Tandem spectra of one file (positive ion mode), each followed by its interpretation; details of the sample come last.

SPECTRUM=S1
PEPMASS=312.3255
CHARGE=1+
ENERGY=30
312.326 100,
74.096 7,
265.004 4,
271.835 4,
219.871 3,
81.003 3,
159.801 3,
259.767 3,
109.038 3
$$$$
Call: Tentative composition C20H42NO+. Retention time: 15.8 min.

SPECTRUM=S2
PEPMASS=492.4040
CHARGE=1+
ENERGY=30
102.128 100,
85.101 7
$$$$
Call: Tentative composition C30H54NO4+. Retention time: 15.9 min.
Peak formulas, by exact mass: 85.101: C6H13+

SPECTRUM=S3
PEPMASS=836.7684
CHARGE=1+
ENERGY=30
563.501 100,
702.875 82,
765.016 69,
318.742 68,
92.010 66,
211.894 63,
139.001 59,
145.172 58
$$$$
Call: Ion C52H102NO6+, likely [M+NH4]+ of C52H98O6; structure open. Much of the strong signal is not assigned to this ion. Retention time: 16.1 min.

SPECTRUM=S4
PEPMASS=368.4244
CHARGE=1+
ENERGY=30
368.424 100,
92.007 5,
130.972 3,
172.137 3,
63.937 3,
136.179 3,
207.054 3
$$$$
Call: Tentative composition C25H54N+. A better scan would help confirm this. Retention time: 16.1 min.

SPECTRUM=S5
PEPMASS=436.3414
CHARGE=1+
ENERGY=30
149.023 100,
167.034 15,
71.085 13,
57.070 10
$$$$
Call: Ion C26H46NO4+, likely [M+NH4]+ of C26H42O4; structure open. Retention time: 16.3 min.
Peak formulas, by exact mass: 57.070: C4H9+ | 71.085: C5H11+ | 149.023: C8H5O3+ | 167.034: C8H7O4+
Structure candidates for C26H42O4 [M+NH4]+, most likely first: Dinonyl phthalate, CCCCCCCCCOC(=O)c1ccccc1C(=O)OCCCCCCCCC (0.11) | Octyl decyl phthalate, CCCCCCCCCCOC(=O)c1ccccc1C(=O)OCCCCCCCC (0.05) | 1-O-heptyl 2-O-undecyl benzene-1,2-dicarboxylate, CCCCCCCCCCCOC(=O)c1ccccc1C(=O)OCCCCCCC (0.04) | bis(2-ethylheptyl) benzene-1,2-dicarboxylate, CCCCCC(CC)COC(=O)c1ccccc1C(=O)OCC(CC)CCCCC (0.03) | none of these (0.77)

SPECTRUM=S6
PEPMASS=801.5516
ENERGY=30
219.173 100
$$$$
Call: Likely Irganox 3114, CC(C)(C)c1cc(Cn2c(=O)n(Cc3cc(C(C)(C)C)c(O)c(C(C)(C)C)c3)c(=O)n(Cc3cc(C(C)(C)C)c(O)c(C(C)(C)C)c3)c2=O)cc(C(C)(C)C)c1O (C48H69N3O6, [M+NH4]+). Retention time: 16.5 min.
Peak formulas, by exact mass: 219.173: C15H23O+ from *Cc1cc(C(C)(C)C)c(O)c(C(C)(C)C)c1
Structure candidates for C48H69N3O6 [M+NH4]+, most likely first: Irganox 3114, CC(C)(C)c1cc(Cn2c(=O)n(Cc3cc(C(C)(C)C)c(O)c(C(C)(C)C)c3)c(=O)n(Cc3cc(C(C)(C)C)c(O)c(C(C)(C)C)c3)c2=O)cc(C(C)(C)C)c1O (0.77) | none of these (0.23)

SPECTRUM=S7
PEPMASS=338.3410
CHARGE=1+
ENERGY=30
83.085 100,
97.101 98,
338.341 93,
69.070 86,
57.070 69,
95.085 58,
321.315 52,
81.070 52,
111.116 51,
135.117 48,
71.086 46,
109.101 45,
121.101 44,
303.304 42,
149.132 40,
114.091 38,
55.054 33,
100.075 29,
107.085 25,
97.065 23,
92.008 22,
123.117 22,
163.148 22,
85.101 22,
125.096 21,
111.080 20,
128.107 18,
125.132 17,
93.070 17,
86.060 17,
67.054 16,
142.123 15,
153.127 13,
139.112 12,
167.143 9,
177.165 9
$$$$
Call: Ion C22H44NO+, likely [M+H]+ of C22H43NO; structure open. Retention time: 16.7 min.
Peak formulas, by exact mass: 55.054: C4H7+ | 57.070: C4H9+ | 67.054: C5H7+ | 69.070: C5H9+ | 71.086: C5H11+ | 81.070: C6H9+ | 83.085: C6H11+ | 85.101: C6H13+ | 86.060: C4H8NO+ | 93.070: C7H9+ | 95.085: C7H11+ | 97.065: C6H9O+ | 97.101: C7H13+ | 100.075: C5H10NO+ | 107.085: C8H11+ | 109.101: C8H13+ | 111.080: C7H11O+ | 111.116: C8H15+ | 114.091: C6H12NO+ | 121.101: C9H13+ | 123.117: C9H15+ | 125.096: C8H13O+ | 125.132: C9H17+ | 128.107: C7H14NO+ | 135.117: C10H15+ | 139.112: C9H15O+ | 142.123: C8H16NO+ | 149.132: C11H17+ | 153.127: C10H17O+ | 163.148: C12H19+ | 167.143: C11H19O+ | 303.304: C22H39+ | 321.315: C22H41O+ | 338.341: C22H44NO+ (precursor)

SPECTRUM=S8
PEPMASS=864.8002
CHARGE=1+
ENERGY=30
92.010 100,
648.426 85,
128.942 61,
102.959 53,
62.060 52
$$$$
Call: Tentative composition C54H106NO6+. Much of the strong signal is not assigned to this ion. Retention time: 16.7 min.

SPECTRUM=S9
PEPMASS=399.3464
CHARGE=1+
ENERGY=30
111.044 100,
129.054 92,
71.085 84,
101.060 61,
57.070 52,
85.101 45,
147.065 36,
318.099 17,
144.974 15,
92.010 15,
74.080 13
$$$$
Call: Ion C24H47O4+, likely [M+H]+ of C24H46O4; structure open. Likely class: Fatty Acyls. Retention time: 16.7 min.
Peak formulas, by exact mass: 57.070: C4H9+ | 71.085: C5H11+ | 85.101: C6H13+ | 101.060: C5H9O2+ | 111.044: C6H7O2+ | 129.054: C6H9O3+ | 147.065: C6H11O4+
Structure candidates for C24H46O4 [M+H]+, most likely first: bis(7-methyloctyl) hexanedioate, CC(C)CCCCCCOC(=O)CCCCC(=O)OCCCCCCC(C)C (0.16) | dinonyl hexanedioate, CCCCCCCCCOC(=O)CCCCC(=O)OCCCCCCCCC (0.03) | none of these (0.81)

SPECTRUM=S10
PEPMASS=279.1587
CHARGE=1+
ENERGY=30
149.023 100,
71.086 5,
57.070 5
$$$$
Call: [M+H]+ of C16H22O4; best candidate, uncertain: MEHP, CCCCC(CC)COC(=O)c1ccccc1C(=O)O. Retention time: 16.7 min.
Peak formulas, by exact mass: 57.070: C4H9+ | 71.086: C5H11+ | 149.023: C8H5O3+
Structure candidates for C16H22O4 [M+H]+, most likely first: MEHP, CCCCC(CC)COC(=O)c1ccccc1C(=O)O (0.66) | Octyl hydrogen phthalate, CCCCCCCCOC(=O)c1ccccc1C(=O)O (0.04) | none of these (0.30)

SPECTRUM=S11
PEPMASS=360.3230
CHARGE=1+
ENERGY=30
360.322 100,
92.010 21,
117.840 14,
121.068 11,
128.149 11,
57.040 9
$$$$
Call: Ion formula C22H43NNaO+; adduct and structure open. This ion alone may not settle the call. Retention time: 16.7 min.

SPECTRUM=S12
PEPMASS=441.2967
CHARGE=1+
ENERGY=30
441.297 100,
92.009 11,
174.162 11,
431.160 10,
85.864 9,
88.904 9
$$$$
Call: Tentative composition C26H42NaO4+. This ion alone may not settle the call. Retention time: 16.7 min.

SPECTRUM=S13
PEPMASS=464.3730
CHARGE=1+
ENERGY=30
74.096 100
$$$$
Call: Tentative composition C28H50NO4+. Retention time: 16.7 min.
Peak formulas, by exact mass: 74.096: C4H12N+

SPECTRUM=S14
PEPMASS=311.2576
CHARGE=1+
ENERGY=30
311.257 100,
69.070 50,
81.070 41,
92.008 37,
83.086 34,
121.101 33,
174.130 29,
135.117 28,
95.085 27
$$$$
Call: A weak lead: MG 16:1, C19H36O4, [M+H-H2O]+. Retention time: 17.1 min.
Peak formulas, by exact mass: 69.070: C5H9+ | 81.070: C6H9+ | 83.086: C6H11+ | 95.085: C7H11+ | 121.101: C9H13+ | 135.117: C10H15+ | 311.257: C19H35O3+ (precursor)

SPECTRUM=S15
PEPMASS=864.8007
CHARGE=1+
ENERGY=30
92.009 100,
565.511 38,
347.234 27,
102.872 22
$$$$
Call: Ion C54H106NO6+, likely [M+NH4]+ of C54H102O6; structure open. Likely class: Glycerolipids. Retention time: 17.3 min.

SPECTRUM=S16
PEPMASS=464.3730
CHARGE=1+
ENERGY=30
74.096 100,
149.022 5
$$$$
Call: Tentative composition C28H50NO4+. Retention time: 17.4 min.
Peak formulas, by exact mass: 74.096: C4H12N+ | 149.022: C8H5O3+

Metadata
Species: Mus musculus
MS platform: Thermo Q Exactive Orbitrap
Sample metadata: strain: 3T3-L1; time: 96 h; treatment: odd-chain fatty acid mix (FA 15:0, FA 17:0); genotype: wild type; material: differentiated adipocytes (cultured cells); dose: 100 uM
Project: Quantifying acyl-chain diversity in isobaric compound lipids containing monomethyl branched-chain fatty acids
